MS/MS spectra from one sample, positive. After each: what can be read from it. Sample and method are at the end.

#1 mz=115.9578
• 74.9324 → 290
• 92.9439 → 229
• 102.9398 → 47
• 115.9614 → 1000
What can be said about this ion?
Likely inorganic or metal-containing ion. (p = 0.80). RT 372 s.

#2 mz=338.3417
• 81.0678 → 20 <C6H9+>
• 83.0813 → 29
• 86.0555 → 24
• 97.0967 → 20
• 100.0678 → 25
• 109.0969 → 20
• 111.0770 → 23
• 111.1145 → 25
• 128.1037 → 25
• 137.1364 → 21
• 163.1419 → 26
• 189.0160 → 18
• 191.1740 → 25
• 192.1787 → 17
• 198.1813 → 27
• 210.1949 → 31
• 212.2110 → 18
• 226.2168 → 18 <C14H28NO+>
• 236.1706 → 17
• 250.1816 → 18
• 254.2248 → 22
• 254.2441 → 22 <C16H32NO+>
• 255.2410 → 20
• 268.2636 → 39 <C17H34NO+>
• 303.3025 → 97 <C22H39+>
• 321.3158 → 176 <C22H41O+>
• 322.3178 → 18
• 338.3421 → 1000 <precursor>
Annotation?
Likely the lipid FA 22:1 amide (C22H43NO, [M+H]+). (p = 0.75). RT 356 s.

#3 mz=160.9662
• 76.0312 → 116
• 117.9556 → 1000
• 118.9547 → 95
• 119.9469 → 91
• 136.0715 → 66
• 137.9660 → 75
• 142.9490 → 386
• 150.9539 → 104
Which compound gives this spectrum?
Likely inorganic or metal-containing ion. (p = 0.80). RT 394 s.

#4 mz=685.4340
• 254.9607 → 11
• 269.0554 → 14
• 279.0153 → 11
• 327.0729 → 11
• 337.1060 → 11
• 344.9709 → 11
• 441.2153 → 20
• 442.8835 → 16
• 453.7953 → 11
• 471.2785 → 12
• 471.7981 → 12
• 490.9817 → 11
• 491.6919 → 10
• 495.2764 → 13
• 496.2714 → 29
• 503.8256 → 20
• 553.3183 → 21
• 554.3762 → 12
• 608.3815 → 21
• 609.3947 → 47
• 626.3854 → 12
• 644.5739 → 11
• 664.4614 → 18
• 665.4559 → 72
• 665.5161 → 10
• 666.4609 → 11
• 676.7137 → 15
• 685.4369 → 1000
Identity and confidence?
Best ion formula, uncertain: C42H63NaO4P+. Another ion of the same compound would help confirm this. RT 379 s.

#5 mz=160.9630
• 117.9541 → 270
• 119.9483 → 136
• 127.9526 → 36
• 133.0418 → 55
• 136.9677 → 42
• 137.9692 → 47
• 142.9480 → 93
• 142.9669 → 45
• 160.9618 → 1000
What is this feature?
Likely inorganic or metal-containing ion. (p = 0.80). RT 368 s.

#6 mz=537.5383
• 169.0625 → 21
• 180.8431 → 24
• 206.8782 → 21
• 281.2944 → 178 <C18H37N2+>
• 282.2796 → 691 <C18H36NO+>
• 283.2822 → 137
• 299.3052 → 451 <C18H39N2O+>
• 300.3078 → 87
• 349.1775 → 24
• 363.7915 → 33
• 408.7756 → 21
• 471.8011 → 43
• 481.2823 → 39
• 489.8051 → 120
• 491.8152 → 26
• 507.8232 → 21
• 519.5264 → 33 <C34H67N2O+>
• 534.3962 → 27
• 537.5374 → 1000 <precursor>
Which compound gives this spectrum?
[M+H]+ of C34H68N2O2; a weak lead is N-[2-(hexadecanoylamino)ethyl]hexadecanamide, CCCCCCCCCCCCCCCC(=O)NCCNC(=O)CCCCCCCCCCCCCCC or something close to it. Likely class: Fatty Acyls. A better scan would help confirm this. (p = 0.62). RT 359 s.
Ranked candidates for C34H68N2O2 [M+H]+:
N-[2-(hexadecanoylamino)ethyl]hexadecanamide, CCCCCCCCCCCCCCCC(=O)NCCNC(=O)CCCCCCCCCCCCCCC (0.62)
not listed (0.38)

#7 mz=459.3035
• 114.0605 → 60
• 183.0829 → 60
• 217.0890 → 51
• 225.1131 → 45
• 235.0542 → 165
• 260.8590 → 54
• 260.9252 → 45
• 261.8879 → 125
• 291.1123 → 418 <C18H15N2O2+>
• 291.3318 → 77
• 292.1190 → 71
• 293.1228 → 65
• 302.8773 → 65
• 312.9167 → 45
• 316.8411 → 57
• 344.9870 → 54
• 347.0607 → 74
• 347.1757 → 1000 <C22H23N2O2+>
• 359.9526 → 54
• 403.2401 → 517 <C26H31N2O2+>
• 404.2417 → 85
• 451.7754 → 48
• 457.2781 → 54
What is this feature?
Best ion formula, uncertain: C30H39N2O2+. A better scan would help confirm this. (p = 0.71). RT 359 s.

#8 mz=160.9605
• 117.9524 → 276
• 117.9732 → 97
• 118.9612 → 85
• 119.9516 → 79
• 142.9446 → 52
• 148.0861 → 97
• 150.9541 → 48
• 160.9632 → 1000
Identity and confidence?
Likely inorganic or metal-containing ion. A better scan would help confirm this. (p = 0.69). RT 378 s.

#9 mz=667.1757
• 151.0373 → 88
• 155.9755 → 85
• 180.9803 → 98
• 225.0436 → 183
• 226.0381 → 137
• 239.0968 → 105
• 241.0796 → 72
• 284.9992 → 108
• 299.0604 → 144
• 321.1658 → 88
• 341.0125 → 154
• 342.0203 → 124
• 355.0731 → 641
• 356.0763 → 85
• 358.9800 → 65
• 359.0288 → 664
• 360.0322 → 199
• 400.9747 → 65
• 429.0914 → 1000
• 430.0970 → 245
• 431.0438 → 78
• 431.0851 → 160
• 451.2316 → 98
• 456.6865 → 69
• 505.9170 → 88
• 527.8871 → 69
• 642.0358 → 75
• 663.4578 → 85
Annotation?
Likely siloxane background ion. A better scan would help confirm this. (p = 0.93). RT 364 s.

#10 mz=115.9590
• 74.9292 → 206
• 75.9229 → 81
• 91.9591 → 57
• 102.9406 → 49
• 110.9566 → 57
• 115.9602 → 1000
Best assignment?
Likely inorganic or metal-containing ion. A better scan would help confirm this. (p = 0.78). RT 403 s.

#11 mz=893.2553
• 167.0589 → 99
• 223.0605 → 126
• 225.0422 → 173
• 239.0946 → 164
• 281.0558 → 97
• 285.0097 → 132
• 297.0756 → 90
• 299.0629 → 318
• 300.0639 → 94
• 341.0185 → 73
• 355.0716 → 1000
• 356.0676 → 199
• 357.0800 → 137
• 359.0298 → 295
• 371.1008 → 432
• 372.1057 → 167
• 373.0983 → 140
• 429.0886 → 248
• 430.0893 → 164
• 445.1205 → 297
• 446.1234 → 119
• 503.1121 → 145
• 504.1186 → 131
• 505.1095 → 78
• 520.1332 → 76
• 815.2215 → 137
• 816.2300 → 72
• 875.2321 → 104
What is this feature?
Likely siloxane background ion. A better scan would help confirm this. (p = 0.93). RT 409 s.

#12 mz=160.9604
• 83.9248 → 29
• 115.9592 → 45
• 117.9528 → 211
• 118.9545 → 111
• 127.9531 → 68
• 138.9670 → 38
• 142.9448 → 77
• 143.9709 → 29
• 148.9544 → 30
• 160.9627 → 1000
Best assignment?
Likely inorganic or metal-containing ion. A better scan would help confirm this. (p = 0.64). RT 406 s.

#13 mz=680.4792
• 190.8962 → 43
• 365.1374 → 47
• 383.1349 → 58 <C22H24O4P+>
• 439.2016 → 78 <C26H32O4P+>
• 440.2010 → 30
• 495.2642 → 333 <C30H40O4P+>
• 496.2648 → 102
• 551.3268 → 375 <C34H48O4P+>
• 552.3340 → 132
• 607.3919 → 401 <C38H56O4P+>
• 608.3907 → 106
• 609.3895 → 38
• 663.4529 → 1000 <C42H64O4P+>
• 664.4571 → 489
• 665.4544 → 139
• 667.4604 → 40
Best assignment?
Tentatively Tris(2,4-di-tert-butylphenyl)phosphate, CC(C)(C)c1ccc(OP(=O)(Oc2ccc(C(C)(C)C)cc2C(C)(C)C)Oc2ccc(C(C)(C)C)cc2C(C)(C)C)c(C(C)(C)C)c1 (C42H63O4P, [M+NH4]+). (p = 0.68). RT 380 s.
Ranked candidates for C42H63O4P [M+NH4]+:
Tris(2,4-di-tert-butylphenyl)phosphate, CC(C)(C)c1ccc(OP(=O)(Oc2ccc(C(C)(C)C)cc2C(C)(C)C)Oc2ccc(C(C)(C)C)cc2C(C)(C)C)c(C(C)(C)C)c1 (0.68)
tris(3,5-ditert-butylphenyl) phosphate, CC(C)(C)c1cc(OP(=O)(Oc2cc(C(C)(C)C)cc(C(C)(C)C)c2)Oc2cc(C(C)(C)C)cc(C(C)(C)C)c2)cc(C(C)(C)C)c1 (0.04)
not listed (0.28)

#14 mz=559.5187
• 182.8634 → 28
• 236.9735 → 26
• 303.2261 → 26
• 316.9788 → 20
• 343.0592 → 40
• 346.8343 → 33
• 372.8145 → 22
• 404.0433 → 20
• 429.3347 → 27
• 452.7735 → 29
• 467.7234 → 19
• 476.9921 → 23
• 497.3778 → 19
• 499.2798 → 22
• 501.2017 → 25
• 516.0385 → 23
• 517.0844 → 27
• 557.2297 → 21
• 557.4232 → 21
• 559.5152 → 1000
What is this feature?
Best ion formula, uncertain: C34H68N2NaO2+. Another ion of the same compound would help confirm this. RT 359 s.

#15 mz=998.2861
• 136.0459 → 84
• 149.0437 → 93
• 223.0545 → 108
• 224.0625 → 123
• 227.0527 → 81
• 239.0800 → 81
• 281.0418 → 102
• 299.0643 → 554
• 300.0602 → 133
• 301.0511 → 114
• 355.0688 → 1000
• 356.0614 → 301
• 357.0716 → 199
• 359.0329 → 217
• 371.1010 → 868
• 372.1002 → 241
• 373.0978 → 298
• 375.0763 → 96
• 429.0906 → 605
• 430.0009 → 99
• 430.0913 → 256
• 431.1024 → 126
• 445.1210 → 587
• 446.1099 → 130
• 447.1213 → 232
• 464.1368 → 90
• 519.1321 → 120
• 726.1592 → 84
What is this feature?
Likely siloxane background ion. A better scan would help confirm this. (p = 0.93). RT 411 s.

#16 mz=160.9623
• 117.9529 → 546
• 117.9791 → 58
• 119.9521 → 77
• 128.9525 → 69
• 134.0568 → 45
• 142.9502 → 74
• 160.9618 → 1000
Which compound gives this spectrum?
Likely inorganic or metal-containing ion. A better scan would help confirm this. (p = 0.77). RT 400 s.

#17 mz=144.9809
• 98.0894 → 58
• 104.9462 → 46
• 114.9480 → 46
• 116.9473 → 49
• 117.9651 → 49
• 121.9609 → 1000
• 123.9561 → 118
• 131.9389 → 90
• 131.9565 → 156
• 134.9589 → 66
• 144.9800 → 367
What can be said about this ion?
Likely inorganic or metal-containing ion. A better scan would help confirm this. (p = 0.74). RT 397 s.

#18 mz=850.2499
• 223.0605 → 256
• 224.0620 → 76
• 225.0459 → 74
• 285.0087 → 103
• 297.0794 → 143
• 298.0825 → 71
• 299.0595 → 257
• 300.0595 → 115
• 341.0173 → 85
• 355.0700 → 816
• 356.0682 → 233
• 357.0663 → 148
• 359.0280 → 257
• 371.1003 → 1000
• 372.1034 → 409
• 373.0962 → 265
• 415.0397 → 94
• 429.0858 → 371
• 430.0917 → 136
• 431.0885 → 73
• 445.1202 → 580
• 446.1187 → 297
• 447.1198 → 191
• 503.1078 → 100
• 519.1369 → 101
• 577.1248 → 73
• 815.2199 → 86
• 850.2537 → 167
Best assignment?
Likely siloxane background ion. (p = 0.95). RT 409 s.

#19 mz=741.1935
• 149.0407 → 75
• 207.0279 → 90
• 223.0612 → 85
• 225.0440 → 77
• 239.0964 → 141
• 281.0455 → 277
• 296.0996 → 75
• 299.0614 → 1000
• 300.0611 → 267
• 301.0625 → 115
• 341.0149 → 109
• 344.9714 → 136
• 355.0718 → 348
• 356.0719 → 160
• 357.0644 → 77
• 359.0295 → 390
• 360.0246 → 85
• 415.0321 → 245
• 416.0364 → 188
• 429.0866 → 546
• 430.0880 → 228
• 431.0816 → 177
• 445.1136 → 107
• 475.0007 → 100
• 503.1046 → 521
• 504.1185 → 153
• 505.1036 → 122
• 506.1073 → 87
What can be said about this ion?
Likely siloxane background ion. (p = 0.95). RT 385 s.

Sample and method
Organism: Homo sapiens
MS platform: maXis
Clinical group: healthy
Material: urine
Title: DrugMetabolism
Repository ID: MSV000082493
